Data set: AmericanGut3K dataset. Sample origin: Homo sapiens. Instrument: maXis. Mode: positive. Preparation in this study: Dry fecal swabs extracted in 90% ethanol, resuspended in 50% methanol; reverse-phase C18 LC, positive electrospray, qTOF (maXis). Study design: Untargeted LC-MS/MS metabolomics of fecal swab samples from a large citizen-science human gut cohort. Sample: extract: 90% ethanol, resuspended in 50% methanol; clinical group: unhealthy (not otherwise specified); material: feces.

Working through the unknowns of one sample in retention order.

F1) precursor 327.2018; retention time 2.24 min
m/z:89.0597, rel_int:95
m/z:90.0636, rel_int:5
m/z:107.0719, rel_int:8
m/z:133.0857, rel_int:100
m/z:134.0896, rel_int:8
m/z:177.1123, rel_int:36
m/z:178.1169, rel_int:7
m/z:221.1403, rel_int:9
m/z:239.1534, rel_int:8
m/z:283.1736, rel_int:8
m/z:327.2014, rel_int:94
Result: Likely heptaethylene glycol, OCCOCCOCCOCCOCCOCCOCCO (C14H30O8, [M+H]+). This scan alone may not settle the call. (p = 0.72).
Chance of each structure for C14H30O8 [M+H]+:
  0.72 heptaethylene glycol, OCCOCCOCCOCCOCCOCCOCCO
  0.28 something else
Peak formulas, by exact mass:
  89.0597 C4H9O2+
  283.1736 C12H27O7+ (loss of C2H4O)
  327.2014 precursor

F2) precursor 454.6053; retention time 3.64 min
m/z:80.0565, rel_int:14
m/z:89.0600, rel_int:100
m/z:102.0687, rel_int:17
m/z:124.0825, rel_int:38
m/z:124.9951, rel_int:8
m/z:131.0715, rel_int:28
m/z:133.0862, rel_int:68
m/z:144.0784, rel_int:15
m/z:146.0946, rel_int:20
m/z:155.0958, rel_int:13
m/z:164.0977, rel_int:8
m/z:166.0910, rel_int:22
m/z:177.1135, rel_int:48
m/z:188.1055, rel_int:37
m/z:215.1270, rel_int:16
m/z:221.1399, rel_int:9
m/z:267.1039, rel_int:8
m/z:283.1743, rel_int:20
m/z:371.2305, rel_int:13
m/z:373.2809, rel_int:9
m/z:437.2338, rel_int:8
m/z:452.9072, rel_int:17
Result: Low-mass fragments fit 89.0600 C4H9O2+.

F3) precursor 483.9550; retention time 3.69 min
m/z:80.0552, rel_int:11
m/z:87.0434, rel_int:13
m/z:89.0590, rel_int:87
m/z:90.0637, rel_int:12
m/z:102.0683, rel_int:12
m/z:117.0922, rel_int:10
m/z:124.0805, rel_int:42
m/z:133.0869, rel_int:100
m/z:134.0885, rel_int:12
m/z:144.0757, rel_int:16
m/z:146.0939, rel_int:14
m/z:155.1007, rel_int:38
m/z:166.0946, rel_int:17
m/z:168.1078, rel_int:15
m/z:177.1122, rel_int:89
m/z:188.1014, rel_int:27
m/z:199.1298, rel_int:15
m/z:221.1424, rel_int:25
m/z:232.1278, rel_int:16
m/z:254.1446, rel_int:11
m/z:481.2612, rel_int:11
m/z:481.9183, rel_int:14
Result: Low-mass fragments fit 144.0757 C5H10N3O2+, 89.0590 C4H9O2+, 87.0434 C4H7O2+.

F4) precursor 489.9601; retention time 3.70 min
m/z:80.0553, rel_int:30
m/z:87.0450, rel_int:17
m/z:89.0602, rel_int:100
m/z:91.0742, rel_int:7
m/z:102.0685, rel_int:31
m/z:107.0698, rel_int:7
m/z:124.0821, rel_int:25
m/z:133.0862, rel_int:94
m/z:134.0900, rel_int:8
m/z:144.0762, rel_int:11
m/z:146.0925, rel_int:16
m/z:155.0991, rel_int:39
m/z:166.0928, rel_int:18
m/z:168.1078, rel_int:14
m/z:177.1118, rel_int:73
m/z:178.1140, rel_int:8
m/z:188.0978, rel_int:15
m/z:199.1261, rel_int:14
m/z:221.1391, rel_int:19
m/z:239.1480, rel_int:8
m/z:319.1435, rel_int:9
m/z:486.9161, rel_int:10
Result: Low-mass fragments fit 107.0698 C4H11O3+, 91.0742 C4H11O2+, 89.0602 C4H9O2+.

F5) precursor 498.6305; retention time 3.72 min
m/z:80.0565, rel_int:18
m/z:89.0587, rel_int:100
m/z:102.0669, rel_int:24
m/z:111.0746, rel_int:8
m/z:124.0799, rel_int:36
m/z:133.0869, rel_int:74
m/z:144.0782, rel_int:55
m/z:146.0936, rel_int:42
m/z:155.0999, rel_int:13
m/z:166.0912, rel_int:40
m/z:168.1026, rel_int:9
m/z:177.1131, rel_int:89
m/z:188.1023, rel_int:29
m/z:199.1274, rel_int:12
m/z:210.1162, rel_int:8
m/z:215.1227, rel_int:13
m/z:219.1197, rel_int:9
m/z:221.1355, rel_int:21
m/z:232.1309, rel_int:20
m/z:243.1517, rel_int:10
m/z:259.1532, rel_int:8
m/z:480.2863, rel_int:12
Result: Low-mass fragments fit 168.1026 C9H14NO2+, 89.0587 C4H9O2+.

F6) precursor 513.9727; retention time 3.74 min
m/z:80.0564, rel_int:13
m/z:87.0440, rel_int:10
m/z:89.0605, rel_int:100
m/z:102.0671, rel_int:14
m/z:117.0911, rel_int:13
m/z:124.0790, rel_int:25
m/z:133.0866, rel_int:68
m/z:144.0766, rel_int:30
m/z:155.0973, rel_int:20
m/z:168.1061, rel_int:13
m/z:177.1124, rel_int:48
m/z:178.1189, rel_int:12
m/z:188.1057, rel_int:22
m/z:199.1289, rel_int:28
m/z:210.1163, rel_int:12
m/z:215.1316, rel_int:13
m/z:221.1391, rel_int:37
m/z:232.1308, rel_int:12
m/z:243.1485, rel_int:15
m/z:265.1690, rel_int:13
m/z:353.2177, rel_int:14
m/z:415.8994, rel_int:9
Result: Low-mass fragments fit 117.0911 C6H13O2+, 89.0605 C4H9O2+, 87.0440 C4H7O2+.

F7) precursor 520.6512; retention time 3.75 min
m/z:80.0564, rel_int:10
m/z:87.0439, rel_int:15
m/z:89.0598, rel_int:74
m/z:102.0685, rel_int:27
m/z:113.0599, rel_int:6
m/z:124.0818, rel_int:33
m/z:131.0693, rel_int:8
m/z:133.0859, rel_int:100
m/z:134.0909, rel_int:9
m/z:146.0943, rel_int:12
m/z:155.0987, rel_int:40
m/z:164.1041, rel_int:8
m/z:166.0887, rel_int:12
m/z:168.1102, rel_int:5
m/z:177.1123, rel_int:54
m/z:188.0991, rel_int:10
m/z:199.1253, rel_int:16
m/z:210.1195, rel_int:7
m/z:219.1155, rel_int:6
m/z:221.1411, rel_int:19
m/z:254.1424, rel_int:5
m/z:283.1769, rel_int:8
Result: Low-mass fragments fit 113.0599 C6H9O2+, 89.0598 C4H9O2+, 87.0439 C4H7O2+.

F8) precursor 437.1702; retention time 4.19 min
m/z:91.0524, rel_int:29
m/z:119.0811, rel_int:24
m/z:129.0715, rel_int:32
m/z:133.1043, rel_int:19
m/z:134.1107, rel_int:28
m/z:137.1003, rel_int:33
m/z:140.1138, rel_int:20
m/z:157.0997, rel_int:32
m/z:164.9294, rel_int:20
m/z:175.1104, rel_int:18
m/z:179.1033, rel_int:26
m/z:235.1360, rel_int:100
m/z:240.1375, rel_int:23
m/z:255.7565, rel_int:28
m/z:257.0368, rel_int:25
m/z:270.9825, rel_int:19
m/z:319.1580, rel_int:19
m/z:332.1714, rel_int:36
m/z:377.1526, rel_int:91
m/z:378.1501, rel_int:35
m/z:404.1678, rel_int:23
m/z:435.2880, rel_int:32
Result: Low-mass fragments fit 119.0811 C4H11N2O2+.

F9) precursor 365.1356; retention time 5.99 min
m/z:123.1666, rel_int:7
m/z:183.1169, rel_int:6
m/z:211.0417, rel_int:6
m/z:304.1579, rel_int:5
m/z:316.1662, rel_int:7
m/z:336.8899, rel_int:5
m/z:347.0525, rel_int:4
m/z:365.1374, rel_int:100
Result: Tentative composition C20H22NaO5+. This ion alone may not settle the call.

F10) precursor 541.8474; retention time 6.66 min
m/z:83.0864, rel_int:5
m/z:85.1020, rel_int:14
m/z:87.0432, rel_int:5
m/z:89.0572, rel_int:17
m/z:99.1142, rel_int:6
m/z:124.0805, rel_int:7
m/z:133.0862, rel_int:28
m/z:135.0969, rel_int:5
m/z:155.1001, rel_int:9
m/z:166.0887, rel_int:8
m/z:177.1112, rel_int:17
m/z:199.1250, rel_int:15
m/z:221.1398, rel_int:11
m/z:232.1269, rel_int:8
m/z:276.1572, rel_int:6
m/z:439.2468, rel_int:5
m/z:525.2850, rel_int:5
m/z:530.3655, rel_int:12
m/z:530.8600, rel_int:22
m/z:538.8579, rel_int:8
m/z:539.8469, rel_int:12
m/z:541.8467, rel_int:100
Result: Low-mass fragments fit 87.0432 C4H7O2+, 85.1020 C6H13+.

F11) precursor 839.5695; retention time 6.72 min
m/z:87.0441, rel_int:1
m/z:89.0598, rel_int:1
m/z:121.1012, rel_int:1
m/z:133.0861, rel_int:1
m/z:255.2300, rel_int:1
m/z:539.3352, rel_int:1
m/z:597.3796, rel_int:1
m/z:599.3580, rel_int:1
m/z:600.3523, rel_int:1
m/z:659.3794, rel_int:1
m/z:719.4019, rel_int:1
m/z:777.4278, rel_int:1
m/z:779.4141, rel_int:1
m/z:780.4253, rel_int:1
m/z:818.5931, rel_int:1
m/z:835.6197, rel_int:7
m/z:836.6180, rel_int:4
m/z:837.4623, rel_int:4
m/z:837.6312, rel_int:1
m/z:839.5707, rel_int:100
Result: Tentative composition C41H84NaO15+. This ion alone may not settle the call.

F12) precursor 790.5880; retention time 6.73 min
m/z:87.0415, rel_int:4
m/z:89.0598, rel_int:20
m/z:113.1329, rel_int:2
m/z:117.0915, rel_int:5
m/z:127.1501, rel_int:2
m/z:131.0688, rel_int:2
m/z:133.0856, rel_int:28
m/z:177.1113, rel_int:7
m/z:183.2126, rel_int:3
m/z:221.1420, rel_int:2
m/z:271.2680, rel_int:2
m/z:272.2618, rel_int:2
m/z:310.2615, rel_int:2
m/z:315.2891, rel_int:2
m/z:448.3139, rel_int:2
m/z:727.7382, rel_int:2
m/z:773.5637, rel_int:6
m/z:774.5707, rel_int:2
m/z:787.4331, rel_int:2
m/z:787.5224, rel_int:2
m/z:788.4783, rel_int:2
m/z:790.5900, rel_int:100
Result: Likely formula C39H80O14 ([M+NH4]+, ion C39H84NO14+). Class: Organooxygen compounds. (p = 0.86).
Chance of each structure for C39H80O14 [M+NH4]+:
  0.37 CCCCCCCCCCCCCOCCOCCOCCOCCOCCOCCOCCOCCOCCOCCOCCOCCOCCO
  0.06 CC(C)CCCCCCCCCCOCCOCCOCCOCCOCCOCCOCCOCCOCCOCCOCCOCCOCCO
  0.57 something else
Peak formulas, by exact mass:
  89.0598 C4H9O2+
  113.1329 C8H17+
  117.0915 C6H13O2+
  315.2891 C19H39O3+
  773.5637 C39H81O14+ (loss of NH3)
  790.5900 precursor

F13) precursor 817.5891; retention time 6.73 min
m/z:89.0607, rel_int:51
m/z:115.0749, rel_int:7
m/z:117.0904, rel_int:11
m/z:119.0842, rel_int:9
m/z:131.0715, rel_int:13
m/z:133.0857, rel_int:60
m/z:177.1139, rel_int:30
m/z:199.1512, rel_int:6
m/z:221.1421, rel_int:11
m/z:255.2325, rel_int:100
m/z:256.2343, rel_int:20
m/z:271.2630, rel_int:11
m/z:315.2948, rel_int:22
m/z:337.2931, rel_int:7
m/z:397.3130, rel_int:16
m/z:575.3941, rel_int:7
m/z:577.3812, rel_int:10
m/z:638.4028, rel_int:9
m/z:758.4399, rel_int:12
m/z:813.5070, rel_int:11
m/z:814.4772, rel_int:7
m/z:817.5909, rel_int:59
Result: Not annotated.

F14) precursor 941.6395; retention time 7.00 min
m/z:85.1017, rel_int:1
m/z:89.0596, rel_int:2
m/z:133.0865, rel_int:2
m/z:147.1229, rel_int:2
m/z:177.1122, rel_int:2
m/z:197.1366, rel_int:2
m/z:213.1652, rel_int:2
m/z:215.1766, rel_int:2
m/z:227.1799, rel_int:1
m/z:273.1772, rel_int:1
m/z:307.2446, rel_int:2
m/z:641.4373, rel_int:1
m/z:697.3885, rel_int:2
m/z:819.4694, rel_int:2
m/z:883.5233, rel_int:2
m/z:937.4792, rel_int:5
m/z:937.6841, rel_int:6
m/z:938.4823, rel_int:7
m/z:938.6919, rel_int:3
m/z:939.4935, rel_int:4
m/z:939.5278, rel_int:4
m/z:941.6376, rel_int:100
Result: Low-mass fragments fit 147.1229 C5H15N4O+, 89.0596 C4H9O2+, 85.1017 C6H13+.

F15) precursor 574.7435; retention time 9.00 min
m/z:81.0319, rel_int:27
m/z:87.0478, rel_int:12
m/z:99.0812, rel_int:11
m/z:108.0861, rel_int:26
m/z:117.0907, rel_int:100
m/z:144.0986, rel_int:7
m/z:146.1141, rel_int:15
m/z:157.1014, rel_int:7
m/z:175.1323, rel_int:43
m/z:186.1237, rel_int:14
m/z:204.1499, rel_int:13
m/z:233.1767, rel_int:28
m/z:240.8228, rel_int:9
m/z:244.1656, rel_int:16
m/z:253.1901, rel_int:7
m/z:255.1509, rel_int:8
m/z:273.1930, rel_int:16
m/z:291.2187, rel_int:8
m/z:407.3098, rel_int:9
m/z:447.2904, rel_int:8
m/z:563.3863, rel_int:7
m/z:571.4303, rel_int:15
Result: Low-mass fragments fit 157.1014 C12H13+, 99.0812 C6H11O+.
